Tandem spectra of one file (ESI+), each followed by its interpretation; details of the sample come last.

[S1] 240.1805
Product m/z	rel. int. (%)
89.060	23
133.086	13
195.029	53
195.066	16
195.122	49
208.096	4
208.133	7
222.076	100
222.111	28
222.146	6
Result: Formula: undetermined. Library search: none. Retention time: 1.5 min.

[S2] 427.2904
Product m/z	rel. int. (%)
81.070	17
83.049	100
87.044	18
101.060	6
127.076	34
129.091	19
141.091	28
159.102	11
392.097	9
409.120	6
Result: Small ions: 159.102 C8H15O3+, 141.091 C8H13O2+, 129.091 C7H13O2+, 127.076 C7H11O2+, 101.060 C5H9O2+, 87.044 C4H7O2+, 83.049 C5H7O+, 81.070 C6H9+. Formula: undetermined. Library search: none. Retention time: 1.5 min.

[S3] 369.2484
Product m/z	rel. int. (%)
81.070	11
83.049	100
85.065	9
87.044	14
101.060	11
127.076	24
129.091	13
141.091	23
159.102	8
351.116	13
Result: Small ions: 159.102 C8H15O3+, 141.091 C8H13O2+, 129.091 C7H13O2+, 127.076 C7H11O2+, 101.060 C5H9O2+, 87.044 C4H7O2+, 85.065 C5H9O+, 83.049 C5H7O+, 81.070 C6H9+. Formula: undetermined. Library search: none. Retention time: 1.5 min.

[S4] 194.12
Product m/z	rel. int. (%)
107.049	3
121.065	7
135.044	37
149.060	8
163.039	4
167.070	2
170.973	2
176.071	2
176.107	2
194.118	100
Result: Formula: undetermined. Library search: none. Retention time: 1.5 min.

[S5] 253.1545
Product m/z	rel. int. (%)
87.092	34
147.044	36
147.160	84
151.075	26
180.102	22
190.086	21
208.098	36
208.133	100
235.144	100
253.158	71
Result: Small ions: 147.160 C6H19N4+, 87.092 C4H11N2+. Formula: undetermined. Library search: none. Retention time: 1.6 min.

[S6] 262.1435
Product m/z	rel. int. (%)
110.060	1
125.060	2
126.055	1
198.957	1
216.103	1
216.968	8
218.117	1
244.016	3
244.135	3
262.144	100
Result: Small ions: 126.055 C6H8NO2+, 125.060 C7H9O2+. Formula: undetermined. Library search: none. Retention time: 1.6 min.

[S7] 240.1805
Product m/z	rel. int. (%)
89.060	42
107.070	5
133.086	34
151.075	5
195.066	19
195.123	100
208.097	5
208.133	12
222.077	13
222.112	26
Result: Small ions: 107.070 C4H11O3+. Formula: undetermined. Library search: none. Retention time: 1.6 min.

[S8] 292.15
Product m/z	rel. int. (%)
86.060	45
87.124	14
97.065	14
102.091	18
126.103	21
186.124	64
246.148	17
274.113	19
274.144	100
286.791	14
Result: Small ions: 126.103 C6H12N3+, 102.091 C5H12NO+, 97.065 C6H9O+, 86.060 C4H8NO+. Formula: undetermined. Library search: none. Retention time: 1.6 min.

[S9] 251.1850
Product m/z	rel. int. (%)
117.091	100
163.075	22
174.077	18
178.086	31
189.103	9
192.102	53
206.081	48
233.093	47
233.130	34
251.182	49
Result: Small ions: 117.091 C6H13O2+. Formula: undetermined. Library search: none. Retention time: 1.6 min.

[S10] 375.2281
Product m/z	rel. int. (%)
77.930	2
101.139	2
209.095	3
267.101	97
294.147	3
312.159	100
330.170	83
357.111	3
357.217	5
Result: Formula: undetermined. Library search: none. Retention time: 1.6 min.

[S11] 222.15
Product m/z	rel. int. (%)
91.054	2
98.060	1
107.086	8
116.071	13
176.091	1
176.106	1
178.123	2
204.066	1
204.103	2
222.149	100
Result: Small ions: 116.071 C5H10NO2+, 107.086 C8H11+, 98.060 C5H8NO+, 91.054 C7H7+. Formula: undetermined. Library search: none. Retention time: 1.6 min.

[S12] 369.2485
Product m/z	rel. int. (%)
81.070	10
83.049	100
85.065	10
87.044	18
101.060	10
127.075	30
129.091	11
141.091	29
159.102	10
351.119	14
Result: Small ions: 159.102 C8H15O3+, 141.091 C8H13O2+, 129.091 C7H13O2+, 127.075 C7H11O2+, 101.060 C5H9O2+, 87.044 C4H7O2+, 85.065 C5H9O+, 83.049 C5H7O+, 81.070 C6H9+. Formula: undetermined. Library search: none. Retention time: 1.6 min.

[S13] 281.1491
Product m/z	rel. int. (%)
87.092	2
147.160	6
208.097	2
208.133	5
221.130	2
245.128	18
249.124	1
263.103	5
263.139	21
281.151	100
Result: Small ions: 147.160 C6H19N4+, 87.092 C4H11N2+. Formula: undetermined. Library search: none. Retention time: 1.6 min.

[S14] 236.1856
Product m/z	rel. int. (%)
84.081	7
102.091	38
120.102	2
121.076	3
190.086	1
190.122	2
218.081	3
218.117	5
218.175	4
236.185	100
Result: Small ions: 121.076 C7H9N2+, 102.091 C5H12NO+. Formula: undetermined. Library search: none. Retention time: 1.6 min.

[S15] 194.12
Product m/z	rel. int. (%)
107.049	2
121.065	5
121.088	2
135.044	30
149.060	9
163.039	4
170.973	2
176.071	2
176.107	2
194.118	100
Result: Formula: undetermined. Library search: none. Retention time: 1.6 min.

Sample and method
Source given for the study: environmental samples
MS platform: Q Exactive
Preparation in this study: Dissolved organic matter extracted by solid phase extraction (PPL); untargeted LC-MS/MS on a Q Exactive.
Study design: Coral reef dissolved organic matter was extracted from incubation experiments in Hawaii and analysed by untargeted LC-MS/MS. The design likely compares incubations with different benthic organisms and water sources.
Setting: coral reef incubation experiment
Material: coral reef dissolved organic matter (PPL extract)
Extract: solid phase extraction PPL
Data set: Coral reef DOM - REACTOME Hawaii 2017
Keywords: Coral, Incubation, Marine DOM
